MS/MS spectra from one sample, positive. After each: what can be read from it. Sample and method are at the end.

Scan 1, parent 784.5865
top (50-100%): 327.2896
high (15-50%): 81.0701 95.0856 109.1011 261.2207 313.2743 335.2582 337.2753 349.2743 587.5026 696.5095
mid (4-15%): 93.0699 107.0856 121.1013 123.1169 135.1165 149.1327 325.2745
C44H83NO8P+; most likely C44H79O8P as [M+NH4]+. No structure assigned. Likely class: Glycerophospholipids. Confidence 0.77. Observed at 11.0 min.

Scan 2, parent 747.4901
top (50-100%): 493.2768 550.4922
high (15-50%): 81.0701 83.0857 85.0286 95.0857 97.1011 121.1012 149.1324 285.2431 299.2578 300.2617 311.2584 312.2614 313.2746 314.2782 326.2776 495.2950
By mass alone: 95.0857 C7H11+, 85.0286 C4H5O2+, 81.0701 C6H9+. Formula: undetermined. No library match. Observed at 11.0 min.

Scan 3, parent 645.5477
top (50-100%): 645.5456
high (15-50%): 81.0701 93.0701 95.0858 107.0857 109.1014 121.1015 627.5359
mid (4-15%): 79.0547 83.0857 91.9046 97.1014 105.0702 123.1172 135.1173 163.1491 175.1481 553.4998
Precursor loses H2O to 627.5359. C41H73O5+; most likely C41H72O5 as [M+H]+. No structure assigned. Confidence 0.85. Observed at 11.2 min.

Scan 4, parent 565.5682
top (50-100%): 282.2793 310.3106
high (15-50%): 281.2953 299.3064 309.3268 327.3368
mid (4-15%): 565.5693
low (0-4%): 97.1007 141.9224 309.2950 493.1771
Likely N-[2-(hexadecanoylamino)ethyl]octadecanamide, CCCCCCCCCCCCCCCCCC(=O)NCCNC(=O)CCCCCCCCCCCCCCC or a close isomer (C36H72N2O2, [M+H]+). Likely class: Fatty Acyls. Confidence 0.73. Observed at 11.3 min.
Structure candidates for C36H72N2O2 [M+H]+, most likely first: N-[2-(hexadecanoylamino)ethyl]octadecanamide, CCCCCCCCCCCCCCCCCC(=O)NCCNC(=O)CCCCCCCCCCCCCCC (73%); none of these (27%)

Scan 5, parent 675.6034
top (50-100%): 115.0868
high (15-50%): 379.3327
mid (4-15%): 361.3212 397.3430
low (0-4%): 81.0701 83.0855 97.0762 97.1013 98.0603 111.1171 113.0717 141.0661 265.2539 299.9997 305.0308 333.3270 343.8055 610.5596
Best ion formula, uncertain: C42H79N2O4+. This ion alone may not settle the call. Confidence 0.73. Observed at 11.4 min.

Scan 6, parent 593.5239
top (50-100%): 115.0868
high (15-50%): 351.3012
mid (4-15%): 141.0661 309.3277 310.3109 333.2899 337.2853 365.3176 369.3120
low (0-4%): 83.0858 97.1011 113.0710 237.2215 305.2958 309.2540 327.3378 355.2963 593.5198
By mass alone: 115.0868 C5H11N2O+. Tentative formulas, best first: C36H69N2O4+ 0.27. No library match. Observed at 11.5 min.

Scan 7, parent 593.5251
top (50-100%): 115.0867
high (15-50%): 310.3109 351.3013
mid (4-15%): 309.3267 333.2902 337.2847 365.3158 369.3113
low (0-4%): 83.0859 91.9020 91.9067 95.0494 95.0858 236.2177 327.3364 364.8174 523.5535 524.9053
Best ion formula, uncertain: C36H69N2O4+. This ion alone may not settle the call. Confidence 0.53. Observed at 11.5 min.

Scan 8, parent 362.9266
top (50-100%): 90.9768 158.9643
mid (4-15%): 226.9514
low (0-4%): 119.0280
Reads as salt cluster ion (C5H5O10Na6+). Confidence 0.94. Observed at 11.6 min.

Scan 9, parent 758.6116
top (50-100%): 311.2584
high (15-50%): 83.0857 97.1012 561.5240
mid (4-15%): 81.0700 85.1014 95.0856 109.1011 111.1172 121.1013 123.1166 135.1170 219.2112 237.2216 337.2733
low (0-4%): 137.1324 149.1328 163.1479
By mass alone: 97.1012 C7H13+, 83.0857 C6H11+, 81.0700 C6H9+. Tentative formulas, best first: C50H80NO4+ 0.11. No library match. Observed at 11.7 min.

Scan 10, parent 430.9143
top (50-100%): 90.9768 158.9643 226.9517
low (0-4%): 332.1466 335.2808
Reads as salt cluster ion (C6H6O12Na7+). Confidence 0.84. Observed at 11.7 min.

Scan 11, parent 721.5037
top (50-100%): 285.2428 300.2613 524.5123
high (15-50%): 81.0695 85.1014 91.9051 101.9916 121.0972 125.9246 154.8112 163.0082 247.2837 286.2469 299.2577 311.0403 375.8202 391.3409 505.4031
By mass alone: 121.0972 C4H13N2O2+, 85.1014 C6H13+, 81.0695 C6H9+. Formula: undetermined. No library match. Observed at 11.8 min.

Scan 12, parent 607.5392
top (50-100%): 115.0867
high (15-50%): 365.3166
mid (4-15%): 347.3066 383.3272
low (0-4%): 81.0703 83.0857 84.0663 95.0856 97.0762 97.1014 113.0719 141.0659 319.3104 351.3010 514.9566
C37H71N2O4+; most likely C37H72N2O5 as [M+H-H2O]+. No structure assigned. Likely class: Carboxylic acids and derivatives. Confidence 0.92. Observed at 11.9 min.
Structure candidates for C37H72N2O5 [M+H-H2O]+, most likely first: Ornithine-containing lipid, CC(C)CCCCCCCCCCCC(=O)OC(CCCCCCCCCCCC(C)C)CC(=O)NC(CCCN)C(=O)O (13%); none of these (87%)

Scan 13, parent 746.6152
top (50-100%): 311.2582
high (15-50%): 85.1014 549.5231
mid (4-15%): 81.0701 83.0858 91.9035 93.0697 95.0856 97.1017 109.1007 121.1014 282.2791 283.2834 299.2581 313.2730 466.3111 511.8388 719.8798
By mass alone: 121.1014 C9H13+, 85.1014 C6H13+, 83.0858 C6H11+. Tentative formulas, best first: C42H84NO9+ 0.83. Top candidate: [M+H]+ of C42H83NO9. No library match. Observed at 11.9 min.

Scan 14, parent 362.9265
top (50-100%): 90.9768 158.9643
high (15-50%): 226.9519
Reads as salt cluster ion (C5H5O10Na6+). Confidence 0.94. Observed at 12.0 min.

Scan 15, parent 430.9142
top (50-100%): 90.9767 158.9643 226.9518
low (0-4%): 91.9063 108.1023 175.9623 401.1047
Reads as salt cluster ion (C6H6O12Na7+). Confidence 0.84. Observed at 12.1 min.

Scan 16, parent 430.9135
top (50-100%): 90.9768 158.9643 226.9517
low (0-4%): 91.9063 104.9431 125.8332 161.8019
Reads as salt cluster ion (C6H6O12Na7+). Confidence 0.84. Observed at 12.1 min.

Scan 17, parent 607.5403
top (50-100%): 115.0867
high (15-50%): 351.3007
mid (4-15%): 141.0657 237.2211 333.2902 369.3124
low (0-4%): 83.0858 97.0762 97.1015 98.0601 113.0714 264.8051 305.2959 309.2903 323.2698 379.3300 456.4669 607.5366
C37H71N2O4+; most likely C37H70N2O4 as [M+H]+. No structure assigned. Likely class: Carboxylic acids and derivatives. Confidence 0.73. Observed at 12.2 min.
Structure candidates, most likely first: CCCCCCCCCCCCCCCC(=O)OC(CCCCCCCCCCCCC)CC(=O)NC1CCCNC1=O as [M+H]+ (in silico) (11%); CCCCCCCCCCCCCCCC(=O)OC(CCCCCCCCCCCCC)CC(=O)NC(CCCN)C(=O)O as [M+H-H2O]+ (4%); none of these (85%)

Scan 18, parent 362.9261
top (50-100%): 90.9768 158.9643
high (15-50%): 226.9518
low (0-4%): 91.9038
Reads as salt cluster ion (C5H5O10Na6+). Confidence 0.94. Observed at 12.2 min.

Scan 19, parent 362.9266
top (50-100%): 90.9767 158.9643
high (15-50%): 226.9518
Reads as salt cluster ion (C5H5O10Na6+). Confidence 0.94. Observed at 12.3 min.

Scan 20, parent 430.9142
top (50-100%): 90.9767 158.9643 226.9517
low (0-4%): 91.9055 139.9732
Reads as salt cluster ion (C6H6O12Na7+). Confidence 0.84. Observed at 12.3 min.

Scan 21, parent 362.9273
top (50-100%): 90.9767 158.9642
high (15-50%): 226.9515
Reads as inorganic or metal-containing ion. Confidence 0.80. Observed at 12.4 min.

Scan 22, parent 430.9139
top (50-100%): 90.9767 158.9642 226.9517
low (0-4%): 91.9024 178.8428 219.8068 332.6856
Reads as salt cluster ion (C6H6O12Na7+). Confidence 0.84. Observed at 12.4 min.

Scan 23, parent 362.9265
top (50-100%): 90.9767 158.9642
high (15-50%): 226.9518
Reads as salt cluster ion (C5H5O10Na6+). Confidence 0.94. Observed at 12.5 min.

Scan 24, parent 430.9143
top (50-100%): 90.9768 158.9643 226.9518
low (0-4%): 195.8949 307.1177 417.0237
Reads as salt cluster ion (C6H6O12Na7+). Confidence 0.84. Observed at 12.5 min.

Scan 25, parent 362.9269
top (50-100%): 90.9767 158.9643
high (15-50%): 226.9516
Reads as inorganic or metal-containing ion. Confidence 0.80. Observed at 12.6 min.

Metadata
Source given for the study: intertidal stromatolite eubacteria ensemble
Instrument: Q Exactive
Preparation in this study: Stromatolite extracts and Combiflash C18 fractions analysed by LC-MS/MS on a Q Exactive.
Setting: intertidal pool
Project: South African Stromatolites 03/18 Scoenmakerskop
